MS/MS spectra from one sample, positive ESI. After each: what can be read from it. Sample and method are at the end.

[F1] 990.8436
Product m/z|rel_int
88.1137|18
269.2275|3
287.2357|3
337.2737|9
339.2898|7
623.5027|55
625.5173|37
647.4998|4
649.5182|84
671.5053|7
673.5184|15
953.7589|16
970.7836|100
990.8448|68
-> Tentative composition C64H112NO6+. (p = 0.61). Elutes at 10.1 min.
Annotated peaks: 337.2737 C21H37O3+; 339.2898 C21H39O3+; 623.5027 C41H67O4+; 625.5173 C41H69O4+; 647.4998 C43H67O4+; 649.5182 C43H69O4+; 990.8448 C64H112NO6+ precursor

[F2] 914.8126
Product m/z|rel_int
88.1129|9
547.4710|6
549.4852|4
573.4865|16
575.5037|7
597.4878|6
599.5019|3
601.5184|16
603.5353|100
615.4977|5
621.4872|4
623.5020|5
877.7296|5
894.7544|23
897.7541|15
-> Tentative composition C58H108NO6+. Elutes at 10.0 min.
Annotated peaks: 547.4710 C35H63O4+; 573.4865 C37H65O4+; 575.5037 C37H67O4+; 601.5184 C39H69O4+; 603.5353 C39H71O4+; 615.4977 C39H67O5+

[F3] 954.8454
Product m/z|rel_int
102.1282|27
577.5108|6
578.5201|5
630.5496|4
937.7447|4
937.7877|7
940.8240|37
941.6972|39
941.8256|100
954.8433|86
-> Tentative composition C61H112NO6+. A better scan would help confirm this. Elutes at 10.1 min.

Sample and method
Sample origin: Mus musculus
Sample: time: 10 months; material: plasma; treatment: maternal Western diet plus BPA
Title: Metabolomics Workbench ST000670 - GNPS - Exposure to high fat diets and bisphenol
